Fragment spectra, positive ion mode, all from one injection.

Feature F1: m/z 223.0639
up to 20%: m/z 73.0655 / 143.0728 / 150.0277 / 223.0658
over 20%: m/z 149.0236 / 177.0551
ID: Probably not a sample metabolite as such: calcium adduct ion, CaC10H15O3+. Retention 2577 s.

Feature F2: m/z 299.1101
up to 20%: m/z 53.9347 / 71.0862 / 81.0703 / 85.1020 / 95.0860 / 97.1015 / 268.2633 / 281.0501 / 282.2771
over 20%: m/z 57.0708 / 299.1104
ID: Ion formula probably C12H20NaO7+. The call may need more than this one scan. Retention 2577 s.
Fragment ions: 57.0708 C4H9+; 71.0862 C5H11+; 81.0703 C6H9+; 85.1020 C6H13+; 95.0860 C7H11+; 97.1015 C7H13+; 299.1104 C12H20NaO7+ (precursor)
Candidates for C12H20O7 [M+Na]+, with the chance of each: Triethyl citrate, CCOC(=O)CC(O)(CC(=O)OCC)C(=O)OCC, p=0.26; not listed, p=0.74

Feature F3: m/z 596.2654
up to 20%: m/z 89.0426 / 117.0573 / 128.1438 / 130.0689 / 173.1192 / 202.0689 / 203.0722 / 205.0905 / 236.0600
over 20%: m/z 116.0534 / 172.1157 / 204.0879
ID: Formula candidates: C31H43NNaO7S+ (96% of fragment height). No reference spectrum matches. Retention 2577 s.

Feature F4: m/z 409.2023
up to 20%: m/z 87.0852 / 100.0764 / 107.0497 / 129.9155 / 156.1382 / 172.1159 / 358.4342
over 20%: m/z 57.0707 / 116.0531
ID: Tentatively S-(dibutylcarbamoyldisulfanyl) N,N-dibutylcarbamothioate, CCCCN(CCCC)C(=O)SSSC(=O)N(CCCC)CCCC or a related isomer (C18H36N2O2S3, [M+H]+). Retention 2578 s.
Fragment ions: 57.0707 C4H9+; 100.0764 C5H10NO+; 116.0531 C5H10NS+; 156.1382 C9H18NO+; 172.1159 C9H18NS+
Candidates for C18H36N2O2S3 [M+H]+, with the chance of each: S-(dibutylcarbamoyldisulfanyl) N,N-dibutylcarbamothioate, CCCCN(CCCC)C(=O)SSSC(=O)N(CCCC)CCCC, p=0.37; not listed, p=0.63

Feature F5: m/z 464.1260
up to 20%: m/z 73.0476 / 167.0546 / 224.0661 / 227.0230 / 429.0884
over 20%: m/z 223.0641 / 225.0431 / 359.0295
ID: Reads as siloxane background ion. Retention 2579 s.

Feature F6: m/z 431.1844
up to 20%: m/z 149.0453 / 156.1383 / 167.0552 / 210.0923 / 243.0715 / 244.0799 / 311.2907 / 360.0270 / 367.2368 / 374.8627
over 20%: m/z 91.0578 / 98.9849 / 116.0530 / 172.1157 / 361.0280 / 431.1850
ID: Ion formula probably C18H36N2NaO2S3+. This ion alone may not settle the call. Retention 2579 s.
Fragment ions: 91.0578 C4H11S+; 116.0530 C5H10NS+; 156.1383 C9H18NO+; 172.1157 C9H18NS+; 431.1850 C18H36N2NaO2S3+ (precursor)

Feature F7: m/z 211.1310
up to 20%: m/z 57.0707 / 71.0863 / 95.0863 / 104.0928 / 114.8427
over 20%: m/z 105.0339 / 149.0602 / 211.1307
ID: By mass alone: 71.0863 C5H11+, 57.0707 C4H9+. Formula: undetermined. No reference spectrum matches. Retention 2581 s.

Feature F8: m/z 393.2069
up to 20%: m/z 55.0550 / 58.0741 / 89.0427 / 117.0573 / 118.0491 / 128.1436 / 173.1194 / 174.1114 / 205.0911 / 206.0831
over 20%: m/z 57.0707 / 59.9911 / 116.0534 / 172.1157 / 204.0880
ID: C18H37N2OS3+; most likely C18H36N2OS3 as [M+H]+. No structure assigned. Retention 2581 s.
Fragment ions: 55.0550 C4H7+; 57.0707 C4H9+; 59.9911 CH2NS+; 89.0427 C4H9S+; 116.0534 C5H10NS+; 172.1157 C9H18NS+; 204.0880 C9H18NS2+
Candidates for C18H36N2OS3 [M+H]+, with the chance of each: CCCCN(CCCC)C(=O)SSC(=S)N(CCCC)CCCC (in silico), p=0.16; CCCCN(CCCC)C(=S)S(=O)C(=S)N(CCCC)CCCC (in silico), p=0.03; not listed, p=0.81

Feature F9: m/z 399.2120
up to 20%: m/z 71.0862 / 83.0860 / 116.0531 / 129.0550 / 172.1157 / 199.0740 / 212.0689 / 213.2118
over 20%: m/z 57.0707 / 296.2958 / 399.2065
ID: By mass alone: 83.0860 C6H11+, 71.0862 C5H11+, 57.0707 C4H9+. Formula: undetermined. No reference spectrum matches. Retention 2581 s.

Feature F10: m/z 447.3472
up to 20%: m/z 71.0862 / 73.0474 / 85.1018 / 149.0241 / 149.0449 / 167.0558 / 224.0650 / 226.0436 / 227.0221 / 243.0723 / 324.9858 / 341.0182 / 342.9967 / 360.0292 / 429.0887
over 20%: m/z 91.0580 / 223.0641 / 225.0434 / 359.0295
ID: Reads as siloxane background ion. Retention 2583 s.

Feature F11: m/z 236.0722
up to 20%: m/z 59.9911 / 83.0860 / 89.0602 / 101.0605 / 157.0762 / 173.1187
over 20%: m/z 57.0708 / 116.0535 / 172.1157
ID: By mass alone: 89.0602 C4H9O2+, 57.0708 C4H9+. Formula: undetermined. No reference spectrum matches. Retention 2583 s.

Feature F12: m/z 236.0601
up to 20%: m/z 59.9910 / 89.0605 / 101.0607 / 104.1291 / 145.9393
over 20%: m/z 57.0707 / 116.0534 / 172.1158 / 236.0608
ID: By mass alone: 101.0607 C5H9O2+, 89.0605 C4H9O2+, 57.0707 C4H9+. Formula: undetermined. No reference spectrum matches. Retention 2584 s.

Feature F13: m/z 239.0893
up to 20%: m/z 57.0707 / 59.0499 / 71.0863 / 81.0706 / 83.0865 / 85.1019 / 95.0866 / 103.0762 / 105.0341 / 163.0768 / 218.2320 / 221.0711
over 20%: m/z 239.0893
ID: Tentatively Lactone G (AA-DEG), O=C1CCCCC(=O)OCCOCCO1 (C10H16O5, [M+Na]+). This ion alone may not settle the call. Retention 2584 s.
Fragment ions: 57.0707 C4H9+; 59.0499 C3H7O+; 71.0863 C5H11+; 81.0706 C6H9+; 83.0865 C6H11+; 85.1019 C6H13+; 95.0866 C7H11+; 103.0762 C5H11O2+; 105.0341 C7H5O+; 163.0768 C10H11O2+; 239.0893 C10H16NaO5+ (precursor)

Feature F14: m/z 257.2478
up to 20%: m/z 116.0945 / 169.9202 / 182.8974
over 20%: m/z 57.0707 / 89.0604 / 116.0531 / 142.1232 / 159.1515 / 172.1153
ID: C16H33O2+; most likely C16H32O2 as [M+H]+. No structure assigned. Retention 2585 s.

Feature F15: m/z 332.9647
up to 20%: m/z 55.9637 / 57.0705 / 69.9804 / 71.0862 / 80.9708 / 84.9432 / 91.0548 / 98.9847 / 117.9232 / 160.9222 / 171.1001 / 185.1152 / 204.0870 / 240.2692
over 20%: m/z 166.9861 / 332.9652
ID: The ion at 166.9861 would be the monomer if this is a proton-bound dimer. By mass alone: 91.0548 C7H7+, 71.0862 C5H11+. Formula: undetermined. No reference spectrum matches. Retention 2586 s.

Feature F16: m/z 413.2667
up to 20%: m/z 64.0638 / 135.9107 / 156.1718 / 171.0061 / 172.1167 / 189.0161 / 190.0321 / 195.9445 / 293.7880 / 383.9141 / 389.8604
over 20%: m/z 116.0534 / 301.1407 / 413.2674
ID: Composition C24H38NaO4+; not identified further. Retention 2587 s.

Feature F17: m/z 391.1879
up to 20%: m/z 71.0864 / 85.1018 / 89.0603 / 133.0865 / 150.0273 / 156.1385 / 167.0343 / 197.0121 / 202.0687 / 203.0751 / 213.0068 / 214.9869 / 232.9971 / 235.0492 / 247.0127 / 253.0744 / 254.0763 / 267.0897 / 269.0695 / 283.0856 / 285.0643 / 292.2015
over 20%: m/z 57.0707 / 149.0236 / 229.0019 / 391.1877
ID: By mass alone: 89.0603 C4H9O2+, 71.0864 C5H11+, 57.0707 C4H9+. Formula: undetermined. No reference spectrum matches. Retention 2587 s.

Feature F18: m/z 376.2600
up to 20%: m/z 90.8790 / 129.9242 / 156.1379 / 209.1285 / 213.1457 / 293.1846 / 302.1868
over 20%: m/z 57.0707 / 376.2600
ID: [M+H]+ of C21H33N3O3, probably CC(C)(C)C(=O)Nc1cc(NC(=O)C(C)(C)C)cc(NC(=O)C(C)(C)C)c1. This scan alone may not settle the call. Retention 2588 s.
Fragment ions: 57.0707 C4H9+ from *C(C)(C)C; 302.1868 C17H24N3O2+; 376.2600 C21H34N3O3+ (precursor)
Candidates for C21H33N3O3 [M+H]+, with the chance of each: CC(C)(C)C(=O)Nc1cc(NC(=O)C(C)(C)C)cc(NC(=O)C(C)(C)C)c1, p=0.72; not listed, p=0.28

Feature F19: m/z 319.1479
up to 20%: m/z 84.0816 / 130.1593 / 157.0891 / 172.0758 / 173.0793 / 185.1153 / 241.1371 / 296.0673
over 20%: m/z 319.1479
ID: By mass alone: 84.0816 C5H10N+. Formula: undetermined. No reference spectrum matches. Retention 2590 s.

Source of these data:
Source given for the study: environmental samples
Study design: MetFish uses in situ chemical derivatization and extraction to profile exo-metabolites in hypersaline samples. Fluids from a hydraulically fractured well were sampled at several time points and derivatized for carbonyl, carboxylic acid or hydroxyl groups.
Material: fracking fluid
Method: amino acid targeted analysis
Study: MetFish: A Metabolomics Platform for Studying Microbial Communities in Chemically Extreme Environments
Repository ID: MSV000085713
